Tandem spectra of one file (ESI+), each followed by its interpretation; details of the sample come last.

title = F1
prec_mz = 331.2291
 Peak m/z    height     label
  81.0713        90   C6H9+
 133.1039        43 C10H13+
 135.1188        59 C10H15+
 147.1170        53 C11H15+
 149.1354        43 C11H17+
 151.0765        40 C9H11O2+
 161.1342       111 C12H17+
 163.1486        45 C12H19+
 165.0918        44 C10H13O2+
 195.1040        73 C11H15O3+
 231.1441        53
 253.1978        54 C19H25+ (C2H6O3 lost)
 267.2133        70 C20H27+ (CH2O2 + H2O lost)
 285.2229        84 C20H29O+ (CH2O2 lost)
 295.2079        84 C21H27O+ (2 H2O lost)
 313.2180       403 C21H29O2+ (H2O lost)
 314.2207       131
 331.2292       999 C21H31O3+ (precursor)
$$$$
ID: Likely formula C21H30O3 ([M+H]+, ion C21H31O3+). It comes off at 4.5 min.

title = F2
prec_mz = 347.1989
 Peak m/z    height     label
 121.1012        63  C9H13+
 159.1178        64 C12H15+
 180.1041       162 C10H14NO2+
 203.1190        74 C12H15N2O+
 217.1363        65 C13H17N2O+
 231.1134        79 C13H15N2O2+
 241.1316       103
 243.1518       162 C15H19N2O+
 245.1322       276 C14H17N2O2+
 246.1356       215
 253.1968       120
 257.1668       494 C16H21N2O+ (C3H6O3 lost)
 301.1558       295 C17H21N2O3+ (C2H6O lost)
 302.1602       163
 303.1692       176 C17H23N2O3+ (C2H4O lost)
 327.2384       192
 345.2400       155
 347.2004       999 C19H27N2O4+ (precursor)
$$$$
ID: Ion formula probably C19H27N2O4+. A better scan would help confirm this. It comes off at 4.5 min.

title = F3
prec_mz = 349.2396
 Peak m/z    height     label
 119.0871       120  C9H11+
 133.1017        95 C10H13+
 135.1186       107 C10H15+
 147.1176       112 C11H15+
 149.1342       114 C11H17+
 151.0774       179 C9H11O2+
 161.1332       145 C12H17+
 175.1489       132 C13H19+
 217.1253       104 C14H17O2+
 253.1985       117 C19H25+ (C2H8O4 lost)
 257.1647       165
 267.2136       108 C20H27+ (CH6O4 lost)
 301.1572       124
 313.2176       591 C21H29O2+ (2 H2O lost)
 331.2297       999 C21H31O3+ (H2O lost)
 332.2330       281
 347.2002       482
 349.2364       247 C21H33O4+ (precursor)
$$$$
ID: Likely formula C21H32O4 ([M+H]+, ion C21H33O4+). It comes off at 4.5 min.
Candidates for C21H32O4 [M+H]+, with the chance of each: 0.26 Alfadolone, CC12CC(=O)C3C(CCC4CC(O)CCC43C)C1CCC2C(=O)CO; 0.08 CC(=O)C1(O)CCC2C3CCC4CC(O)CCC4(C)C3C(=O)CC21C; 0.66 other

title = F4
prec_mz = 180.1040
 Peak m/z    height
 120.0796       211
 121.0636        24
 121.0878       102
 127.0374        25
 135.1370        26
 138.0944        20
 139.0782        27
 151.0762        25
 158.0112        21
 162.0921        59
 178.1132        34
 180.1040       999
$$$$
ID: Ion formula probably C10H14NO2+. A better scan would help confirm this. It comes off at 4.2 min.

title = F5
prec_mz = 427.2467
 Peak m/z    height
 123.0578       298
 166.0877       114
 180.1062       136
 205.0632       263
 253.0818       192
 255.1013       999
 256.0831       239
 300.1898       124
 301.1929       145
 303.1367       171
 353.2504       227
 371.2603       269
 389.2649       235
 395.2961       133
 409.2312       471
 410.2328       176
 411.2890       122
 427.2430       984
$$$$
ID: Neutral losses: C2H2O3 to 353.2504. No confident formula. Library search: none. It comes off at 4.5 min.

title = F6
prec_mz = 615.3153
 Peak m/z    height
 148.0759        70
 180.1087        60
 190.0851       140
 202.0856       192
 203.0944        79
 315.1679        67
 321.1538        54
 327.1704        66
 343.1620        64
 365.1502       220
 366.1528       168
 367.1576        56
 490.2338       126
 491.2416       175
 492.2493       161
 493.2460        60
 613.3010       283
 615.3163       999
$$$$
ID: Likely formula C33H44N4O6 ([M+Na]+, ion C33H44N4NaO6+). A better scan would help confirm this. It comes off at 4.2 min.
Candidates for C33H44N4O6 [M+Na]+, with the chance of each: 0.34 Urobilinogen, CCC1=C(C)C(Cc2[nH]c(Cc3[nH]c(CC4NC(=O)C(C)=C4CC)c(C)c3CCC(=O)O)c(CCC(=O)O)c2C)NC1=O; 0.66 other

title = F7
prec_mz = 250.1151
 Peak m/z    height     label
  83.0877        26  C6H11+
 101.0590        26
 134.0484       128 C5H4N5+
 148.0849        30
 162.0969        28
 165.0243        93 C6H5N4S+ (C5H11N lost)
 165.0693        42
 169.1087        26
 182.0520       558 C6H8N5S+ (C5H8 lost)
 183.0549        79
 184.0548        36
 194.0500        89 C7H8N5S+ (C4H8 lost)
 199.0878        34
 203.1430       190
 223.1254        26
 229.0578        27
 231.1402        57
 250.1141       999 C11H16N5S+ (precursor)
$$$$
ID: [M+H]+ of C11H15N5S; best candidate, uncertain: N-(3-methylbut-2-enyl)-2-methylsulfanyl-7H-purin-6-amine, CSc1nc(NCC=C(C)C)c2[nH]cnc2n1. It comes off at 4.5 min.
Candidates for C11H15N5S [M+H]+, with the chance of each: 0.56 N-(3-methylbut-2-enyl)-2-methylsulfanyl-7H-purin-6-amine, CSc1nc(NCC=C(C)C)c2[nH]cnc2n1; 0.44 other

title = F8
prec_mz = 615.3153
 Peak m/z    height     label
 180.1039       188 C10H14NO2+
 190.0872       114
 202.0849       170
 313.1571       124
 321.1562        89
 322.1673        74
 325.1539       108
 327.1675        73
 343.1600        71
 365.1480       372
 366.1525       299 C23H21NNaO2+
 367.1703       146
 490.2305       217
 491.2426       308
 492.2477       168
 493.2487        71
 613.3022       454
 615.3168       999 C33H44N4NaO6+ (precursor)
$$$$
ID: The ion is C33H44N4NaO6+. Class: Tetrapyrroles and derivatives. It comes off at 4.1 min.

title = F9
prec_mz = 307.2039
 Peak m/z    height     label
 122.0976       324 C8H12N+
 123.1004        65
 126.0921        55 C7H12NO+
 164.1082        76 C10H14NO+
 180.1027        95 C10H14NO2+
 182.1196       999 C10H16NO2+
 183.1223        69
 247.1806       110 C15H23N2O+ (C2H4O2 lost)
 248.1806        23
 290.1916        25
 307.2040       628 C17H27N2O3+ (precursor)
$$$$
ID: Ion formula probably C17H27N2O3+. It comes off at 4.4 min.

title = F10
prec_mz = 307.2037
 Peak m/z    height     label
 119.0876        20
 122.0984       225 C8H12N+
 123.1015        35
 126.0913        38
 136.1117        20
 164.1096        65 C10H14NO+
 180.1030        45 C10H14NO2+
 181.1049        24
 182.0803        26
 182.1196       966 C10H16NO2+
 183.1231        98
 247.1836       126 C15H23N2O+ (C2H4O2 lost)
 248.1814        35
 289.1937        44 C17H25N2O2+ (H2O lost)
 305.2454        21
 307.2031       999 C17H27N2O3+ (precursor)
$$$$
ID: Ion formula probably C17H27N2O3+. It comes off at 4.4 min.

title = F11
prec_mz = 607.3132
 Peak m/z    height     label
 124.0765        83 C7H10NO+
 180.1043       999 C10H14NO2+
 181.1084        80
 257.1673        68 C16H21N2O+
 285.1288        76
 301.1593        98
 303.1722       523
 304.1815        65
 313.1210        67 C17H17N2O4+
 315.1360       400
 316.1427        90 C14H22NO7+
 464.2169        94 C26H30N3O5+
 465.2216        62
 480.2115        78 C26H30N3O6+
 482.2300       162 C26H32N3O6+
 484.2448        64 C26H34N3O6+
 605.2979       174
 607.3135       538 C33H43N4O7+ (precursor)
$$$$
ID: Likely formula C33H42N4O7 ([M+H]+, ion C33H43N4O7+). A better scan would help confirm this. It comes off at 4.2 min.

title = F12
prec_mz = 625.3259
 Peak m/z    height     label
 148.0765       551 C9H10NO+
 164.0742       394
 166.0874       697 C9H12NO2+
 180.1036       659 C10H14NO2+
 182.0831       537 C9H12NO3+
 291.1720       568
 303.1722       802
 309.1852       948
 327.1314       357 C13H19N4O6+
 345.1451       317
 482.2234       431 C27H32NO7+
 500.2365       334 C27H34NO8+
 587.2607       348
 607.3086       651
 609.3361       402
 622.0279       588
 623.3033       471
 625.3292       999 C33H45N4O8+ (precursor)
$$$$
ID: Ion formula probably C33H45N4O8+. This ion alone may not settle the call. It comes off at 4.5 min.

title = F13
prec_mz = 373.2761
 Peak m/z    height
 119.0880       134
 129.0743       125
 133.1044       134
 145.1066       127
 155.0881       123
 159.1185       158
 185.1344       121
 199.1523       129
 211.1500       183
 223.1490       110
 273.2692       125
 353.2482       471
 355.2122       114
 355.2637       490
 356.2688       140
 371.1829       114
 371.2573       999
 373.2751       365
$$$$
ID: The ion is C24H37O3+. It comes off at 4.2 min.

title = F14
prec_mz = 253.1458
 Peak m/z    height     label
 135.1218        50
 137.0614       999 C8H9O2+
 138.0605        90
 139.0700        51
 158.8754        53
 185.0117        54
 196.1040        86
 203.9237        56
 211.1142        51
 222.0992        70
 223.1192       131
 235.1341       341 C14H19O3+ (H2O lost)
 236.1388       103
 241.1298       140
 249.1301       109
 250.1370       135
 251.1397        92
 253.1450       209
$$$$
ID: The ion is C14H21O4+. A better scan would help confirm this. It comes off at 4.3 min.

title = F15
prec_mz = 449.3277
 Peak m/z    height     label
 131.0852       147 C10H11+
 159.1186       128 C12H15+
 231.1776       119 C16H23O+
 239.1836       111 C18H23+
 253.1980       317
 255.2118       223 C19H27+
 271.2086       490 C19H27O+
 289.2196       324 C19H29O2+
 353.2463       155 C24H33O2+ (C3H12O3 lost)
 371.2572       159 C24H35O3+ (C3H10O2 lost)
 395.2962       767 C27H39O2+ (3 H2O lost)
 396.3019       217
 413.3067       579 C27H41O3+ (2 H2O lost)
 414.3096       143
 431.3173       956 C27H43O4+ (H2O lost)
 432.3254       215
 447.2751       999
 449.3238       476
$$$$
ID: The ion is C27H45O5+. Class: Steroids and steroid derivatives. A better scan would help confirm this. It comes off at 4.3 min.

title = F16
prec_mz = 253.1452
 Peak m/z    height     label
  93.0713       117   C7H9+
 137.0617       999 C8H9O2+
 156.0709        84
 157.1244        82 C9H17O2+ (C5H4O2 lost)
 170.0489        82
 179.0259        91
 190.0910        82
 194.0639       112
 203.0611        96
 210.1193       121
 217.0745       131
 223.1168       121
 229.1606        93
 232.1255       107
 235.1342       481 C14H19O3+ (H2O lost)
 241.1321       124
 250.1345       138
 253.1457       649 C14H21O4+ (precursor)
$$$$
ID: Ion formula probably C14H21O4+. It comes off at 4.3 min.
Candidates for C14H20O4 [M+H]+, with the chance of each: 0.08 ethyl 2-[(3-hydroxy-4-methoxyphenyl)methyl]butanoate, CCOC(=O)C(CC)Cc1ccc(OC)c(O)c1; 0.05 COc1cc(CCCCCCC(=O)O)ccc1O (in silico); 0.87 other

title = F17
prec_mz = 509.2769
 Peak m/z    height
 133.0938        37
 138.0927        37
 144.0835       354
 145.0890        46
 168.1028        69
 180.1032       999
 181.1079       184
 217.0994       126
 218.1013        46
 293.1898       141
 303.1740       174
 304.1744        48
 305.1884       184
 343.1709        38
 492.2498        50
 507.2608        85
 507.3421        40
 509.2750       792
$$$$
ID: Candidate ion formulas, none certain: C28H37N4O5+ (91% of fragment height). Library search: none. It comes off at 4.1 min.

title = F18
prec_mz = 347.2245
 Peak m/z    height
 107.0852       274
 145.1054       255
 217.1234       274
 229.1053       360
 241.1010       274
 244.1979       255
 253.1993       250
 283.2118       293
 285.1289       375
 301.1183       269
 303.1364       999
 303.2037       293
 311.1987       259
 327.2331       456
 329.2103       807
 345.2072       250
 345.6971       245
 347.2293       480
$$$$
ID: Ion formula probably C21H31O4+. Some main peaks are unassigned, so the spectrum may be mixed. It comes off at 4.1 min.

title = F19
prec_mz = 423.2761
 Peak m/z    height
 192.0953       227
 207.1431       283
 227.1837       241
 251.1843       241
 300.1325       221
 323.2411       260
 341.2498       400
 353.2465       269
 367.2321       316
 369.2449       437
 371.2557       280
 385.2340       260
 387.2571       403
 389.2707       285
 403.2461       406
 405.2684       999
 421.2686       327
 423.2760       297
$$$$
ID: Ion formula probably C24H39O6+. It comes off at 4.2 min.

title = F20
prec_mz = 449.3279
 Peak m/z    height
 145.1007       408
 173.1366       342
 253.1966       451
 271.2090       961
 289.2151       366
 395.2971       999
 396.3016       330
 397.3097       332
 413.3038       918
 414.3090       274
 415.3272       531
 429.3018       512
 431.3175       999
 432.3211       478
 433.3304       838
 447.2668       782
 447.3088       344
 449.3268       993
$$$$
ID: The ion is C27H45O5+. A better scan would help confirm this. It comes off at 4.4 min.

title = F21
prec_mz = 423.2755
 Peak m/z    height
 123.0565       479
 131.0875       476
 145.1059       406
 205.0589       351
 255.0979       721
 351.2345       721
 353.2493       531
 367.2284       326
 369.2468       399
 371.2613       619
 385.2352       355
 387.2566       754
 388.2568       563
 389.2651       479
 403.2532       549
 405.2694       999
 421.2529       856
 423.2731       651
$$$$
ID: Ion formula probably C24H39O6+. It comes off at 4.5 min.

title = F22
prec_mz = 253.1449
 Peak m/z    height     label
  85.1036        71  C6H13+
  88.0380        71
 109.0631        74
 111.9453        99
 126.0938        97
 137.0607       999 C8H9O2+
 138.0625        89
 169.1919       107
 183.1259       112
 207.1846        79
 223.1198        97
 230.0289        84
 231.1132       165
 235.1304       374
 240.1231        76
 249.1256        81
 250.1356       208
 253.1486       300
$$$$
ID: Ion formula probably C14H21O4+. It comes off at 4.4 min.
Candidates for C14H20O4 [M+H]+, with the chance of each: 0.06 ethyl 2-[(3-hydroxy-4-methoxyphenyl)methyl]butanoate, CCOC(=O)C(CC)Cc1ccc(OC)c(O)c1; 0.04 COc1cc(CCCCCCC(=O)O)ccc1O (in silico); 0.90 other

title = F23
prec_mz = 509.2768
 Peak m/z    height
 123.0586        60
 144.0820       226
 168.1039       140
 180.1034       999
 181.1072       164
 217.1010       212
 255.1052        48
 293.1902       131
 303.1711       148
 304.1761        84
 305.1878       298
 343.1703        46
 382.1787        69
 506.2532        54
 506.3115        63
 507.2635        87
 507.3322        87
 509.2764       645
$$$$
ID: Candidate ion formulas, none certain: C28H37N4O5+ (83% of fragment height). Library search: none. It comes off at 4.2 min.

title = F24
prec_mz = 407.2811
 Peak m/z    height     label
 121.1028       148  C9H13+
 155.0874       116 C12H11+
 157.1078       145
 183.1169       127 C14H15+
 199.1492       154 C15H19+
 335.2404       199 C24H31O+ (H8O4 lost)
 351.2366       205
 352.2388       127
 353.2506       999 C24H33O2+ (3 H2O lost)
 354.2535       299
 369.2425       278
 370.2519       170
 371.2613       939 C24H35O3+ (2 H2O lost)
 372.2621       360
 387.2561       292
 389.2685       379 C24H37O4+ (H2O lost)
 405.2676       172
 407.2812       228 C24H39O5+ (precursor)
$$$$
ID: [M+H]+ of C24H38O5; a weak lead is 3-Dehydrocholic acid, CC(CCC(=O)O)C1CCC2C3C(O)CC4CC(=O)CCC4(C)C3CC(O)C12C or something close to it. Class: Steroids and steroid derivatives. It comes off at 4.3 min.
Candidates for C24H38O5 [M+H]+, with the chance of each: 0.24 3-Dehydrocholic acid, CC(CCC(=O)O)C1CCC2C3C(O)CC4CC(=O)CCC4(C)C3CC(O)C12C; 0.76 other

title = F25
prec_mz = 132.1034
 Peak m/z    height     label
  86.0962       999 C5H12N+ (CH2O2 lost)
  87.0980       114
 108.9816        48
 113.9648        59
 115.9973        44
 116.0561        37
 122.0113        53
 132.1035       852 C6H14NO2+ (precursor)
$$$$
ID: [M+H]+ of C6H13NO2; a weak lead is Leucine, CC(C)CC(N)C(=O)O or something close to it. Class: Carboxylic acids and derivatives. It comes off at 4.4 min.
Candidates for C6H13NO2 [M+H]+, with the chance of each: 0.61 Leucine, CC(C)CC(N)C(=O)O; 0.07 Isoleucine, CCC(C)C(N)C(=O)O; 0.32 other

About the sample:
Sample origin: Mus musculus
Acquired on: maXis
Preparation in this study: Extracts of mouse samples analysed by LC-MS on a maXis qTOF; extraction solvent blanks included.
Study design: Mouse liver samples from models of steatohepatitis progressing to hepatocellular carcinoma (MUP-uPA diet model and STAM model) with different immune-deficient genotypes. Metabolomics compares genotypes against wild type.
Genotype: Cd8a knockout
Model: MUP-uPA
Study: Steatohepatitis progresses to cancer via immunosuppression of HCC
